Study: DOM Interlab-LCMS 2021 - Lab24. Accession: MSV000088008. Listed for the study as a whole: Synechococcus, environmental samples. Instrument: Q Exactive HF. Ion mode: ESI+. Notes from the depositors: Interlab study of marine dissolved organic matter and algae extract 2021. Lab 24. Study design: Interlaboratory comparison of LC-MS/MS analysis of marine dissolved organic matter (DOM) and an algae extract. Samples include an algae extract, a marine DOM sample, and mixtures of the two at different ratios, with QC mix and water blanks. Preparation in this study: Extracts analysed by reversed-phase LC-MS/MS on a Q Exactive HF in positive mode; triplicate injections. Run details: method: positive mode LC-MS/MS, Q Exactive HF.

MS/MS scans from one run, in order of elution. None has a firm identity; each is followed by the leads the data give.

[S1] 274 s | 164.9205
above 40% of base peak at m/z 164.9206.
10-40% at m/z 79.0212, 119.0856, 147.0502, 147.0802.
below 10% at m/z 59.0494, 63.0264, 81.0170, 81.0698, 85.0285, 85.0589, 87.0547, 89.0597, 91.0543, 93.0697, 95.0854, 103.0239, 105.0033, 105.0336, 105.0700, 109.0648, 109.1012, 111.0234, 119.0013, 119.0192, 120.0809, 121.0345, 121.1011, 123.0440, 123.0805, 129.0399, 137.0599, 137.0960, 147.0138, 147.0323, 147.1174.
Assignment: No annotation.

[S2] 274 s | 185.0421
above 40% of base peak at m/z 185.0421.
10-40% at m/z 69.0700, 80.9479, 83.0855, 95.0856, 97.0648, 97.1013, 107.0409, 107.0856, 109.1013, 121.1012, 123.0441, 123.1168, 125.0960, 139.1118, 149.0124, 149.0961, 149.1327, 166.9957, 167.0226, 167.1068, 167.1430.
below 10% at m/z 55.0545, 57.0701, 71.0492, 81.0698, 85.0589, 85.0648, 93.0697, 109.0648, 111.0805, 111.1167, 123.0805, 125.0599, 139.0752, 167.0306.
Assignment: Composition C6H10NaO5+; not identified further.

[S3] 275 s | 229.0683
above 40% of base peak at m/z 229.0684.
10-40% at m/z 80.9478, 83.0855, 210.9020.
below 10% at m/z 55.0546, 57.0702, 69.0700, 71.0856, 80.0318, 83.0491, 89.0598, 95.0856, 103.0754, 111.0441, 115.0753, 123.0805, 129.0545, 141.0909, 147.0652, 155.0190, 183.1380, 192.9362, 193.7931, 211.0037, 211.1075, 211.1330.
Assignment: Ion formula probably C8H14NaO6+. (p = 0.71).
Peak formulas, by exact mass: 229.0684 = C8H14NaO6+ precursor; 147.0652 = C6H11O4+; 129.0545 = C6H9O3+; 115.0753 = C6H11O2+; 111.0441 = C6H7O2+; 103.0754 = C5H11O2+; 89.0598 = C4H9O2+; 83.0855 = C6H11+; 83.0491 = C5H7O+; 71.0856 = C5H11+; 69.0700 = C5H9+; 57.0702 = C4H9+; 55.0546 = C4H7+

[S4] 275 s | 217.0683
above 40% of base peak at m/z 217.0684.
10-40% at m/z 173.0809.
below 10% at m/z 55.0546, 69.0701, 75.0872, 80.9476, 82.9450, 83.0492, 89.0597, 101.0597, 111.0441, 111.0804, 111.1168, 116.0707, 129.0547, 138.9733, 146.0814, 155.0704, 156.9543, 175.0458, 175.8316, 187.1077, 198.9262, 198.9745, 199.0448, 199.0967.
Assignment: Ion formula probably C7H14NaO6+. This ion alone may not settle the call.

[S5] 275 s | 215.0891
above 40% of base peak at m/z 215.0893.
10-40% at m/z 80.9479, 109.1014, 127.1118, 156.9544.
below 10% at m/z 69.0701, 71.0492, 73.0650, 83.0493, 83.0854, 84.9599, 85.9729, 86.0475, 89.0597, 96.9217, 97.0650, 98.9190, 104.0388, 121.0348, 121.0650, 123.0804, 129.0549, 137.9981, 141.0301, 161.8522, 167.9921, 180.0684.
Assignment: Ion formula probably C8H16NaO5+. This spectrum alone may not be enough to confirm it. (p = 0.74).
Peak formulas, by exact mass: 215.0893 = C8H16NaO5+ precursor; 129.0549 = C6H9O3+; 123.0804 = C8H11O+; 121.0650 = C8H9O+; 97.0650 = C6H9O+; 89.0597 = C4H9O2+; 83.0854 = C6H11+; 73.0650 = C4H9O+; 71.0492 = C4H7O+; 69.0701 = C5H9+

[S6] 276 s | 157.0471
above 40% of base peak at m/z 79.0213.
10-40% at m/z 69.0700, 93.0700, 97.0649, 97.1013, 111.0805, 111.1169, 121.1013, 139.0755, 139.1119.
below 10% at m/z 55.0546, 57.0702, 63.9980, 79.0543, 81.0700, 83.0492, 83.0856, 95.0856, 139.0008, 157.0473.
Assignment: Ion formula probably C5H10NaO4+. Some main peaks are unassigned, so the spectrum may be mixed.

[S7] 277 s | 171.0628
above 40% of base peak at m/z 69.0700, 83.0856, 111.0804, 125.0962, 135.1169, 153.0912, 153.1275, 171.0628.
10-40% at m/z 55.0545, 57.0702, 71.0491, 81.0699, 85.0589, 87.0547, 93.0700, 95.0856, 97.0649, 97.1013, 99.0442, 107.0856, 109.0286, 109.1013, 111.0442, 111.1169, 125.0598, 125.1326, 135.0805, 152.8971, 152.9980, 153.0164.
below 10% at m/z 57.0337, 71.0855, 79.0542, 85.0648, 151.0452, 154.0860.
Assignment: Ion C6H12NaO4+, likely [M+Na]+ of C6H12O4; structure open.

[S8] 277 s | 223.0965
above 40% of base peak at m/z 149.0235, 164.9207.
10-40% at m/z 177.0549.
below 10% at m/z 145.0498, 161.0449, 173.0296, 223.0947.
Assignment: Composition C12H15O4+; not identified further. Some main peaks are unassigned, so the spectrum may be mixed.

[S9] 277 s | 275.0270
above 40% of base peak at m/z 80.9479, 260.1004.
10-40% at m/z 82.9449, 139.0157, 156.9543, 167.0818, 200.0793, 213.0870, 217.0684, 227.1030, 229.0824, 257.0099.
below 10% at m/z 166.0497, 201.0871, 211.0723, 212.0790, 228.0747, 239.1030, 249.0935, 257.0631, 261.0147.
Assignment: Low-mass fragments fit 166.0497 C8H8NO3+.

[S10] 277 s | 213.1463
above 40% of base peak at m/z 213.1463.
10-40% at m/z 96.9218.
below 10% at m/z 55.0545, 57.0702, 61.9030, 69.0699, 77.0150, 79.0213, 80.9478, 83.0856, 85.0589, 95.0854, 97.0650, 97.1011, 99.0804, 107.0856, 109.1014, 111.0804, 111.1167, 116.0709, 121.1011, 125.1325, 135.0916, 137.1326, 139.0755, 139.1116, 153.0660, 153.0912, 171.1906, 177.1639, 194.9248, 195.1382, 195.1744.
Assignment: Ion formula probably C10H22NaO3+. This ion alone may not settle the call.

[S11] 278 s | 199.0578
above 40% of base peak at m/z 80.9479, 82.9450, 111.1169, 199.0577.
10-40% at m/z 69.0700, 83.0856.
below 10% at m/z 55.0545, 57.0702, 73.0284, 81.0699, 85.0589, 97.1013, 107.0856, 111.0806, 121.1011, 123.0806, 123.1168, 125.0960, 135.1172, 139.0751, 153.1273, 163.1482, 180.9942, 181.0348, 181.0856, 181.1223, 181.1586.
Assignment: Ion formula probably C7H12NaO5+. Some main peaks are unassigned, so the spectrum may be mixed.

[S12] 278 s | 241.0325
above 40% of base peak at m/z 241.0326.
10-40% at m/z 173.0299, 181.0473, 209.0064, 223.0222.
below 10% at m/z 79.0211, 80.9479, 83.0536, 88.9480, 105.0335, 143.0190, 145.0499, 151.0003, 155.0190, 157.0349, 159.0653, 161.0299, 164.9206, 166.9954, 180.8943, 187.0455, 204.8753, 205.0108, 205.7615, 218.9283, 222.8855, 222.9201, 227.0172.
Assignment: Neutral losses: H2O to 223.0222, CH4O to 209.0064. Low-mass fragments fit 145.0499 C6H9O4+.

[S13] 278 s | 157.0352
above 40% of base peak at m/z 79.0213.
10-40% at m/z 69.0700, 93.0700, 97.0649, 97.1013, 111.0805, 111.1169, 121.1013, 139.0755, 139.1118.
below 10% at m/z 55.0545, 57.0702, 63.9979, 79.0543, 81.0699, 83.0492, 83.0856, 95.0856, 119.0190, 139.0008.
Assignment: Ion formula probably C4H13O2S2+. Some main peaks are unassigned, so the spectrum may be mixed.

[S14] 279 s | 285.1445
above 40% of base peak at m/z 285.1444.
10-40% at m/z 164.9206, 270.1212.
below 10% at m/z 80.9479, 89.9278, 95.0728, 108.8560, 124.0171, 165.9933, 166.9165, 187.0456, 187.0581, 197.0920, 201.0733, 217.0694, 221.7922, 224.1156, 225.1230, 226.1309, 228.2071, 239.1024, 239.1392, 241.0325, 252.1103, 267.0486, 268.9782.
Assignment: Tentatively Palythene, CC=CNC1=C(OC)C(=NCC(=O)O)CC(O)(CO)C1 (C13H20N2O5, [M+H]+). (p = 0.56).
Possible structures for C13H20N2O5 [M+H]+ (probability): Palythene, CC=CNC1=C(OC)C(=NCC(=O)O)CC(O)(CO)C1: 0.56; something else: 0.44
Peak formulas, by exact mass: 285.1444 = C13H21N2O5+ precursor; 270.1212 = C12H18N2O5+•; 252.1103 = C12H16N2O4+•; 239.1392 = C12H19N2O3+; 239.1024 = C11H15N2O4+; 226.1309 = C11H18N2O3+•; 225.1230 = C11H17N2O3+; 224.1156 = C11H16N2O3+•; 197.0920 = C9H13N2O3+

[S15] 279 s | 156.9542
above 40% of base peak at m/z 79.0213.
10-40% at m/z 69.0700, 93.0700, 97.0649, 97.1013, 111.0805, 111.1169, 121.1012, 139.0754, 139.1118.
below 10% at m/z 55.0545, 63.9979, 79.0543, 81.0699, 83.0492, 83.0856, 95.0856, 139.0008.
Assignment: Unassigned.

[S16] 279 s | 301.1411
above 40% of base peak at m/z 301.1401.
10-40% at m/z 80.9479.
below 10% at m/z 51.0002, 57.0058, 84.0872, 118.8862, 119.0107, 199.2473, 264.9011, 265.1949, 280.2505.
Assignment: Ion formula probably C16H22NaO4+.
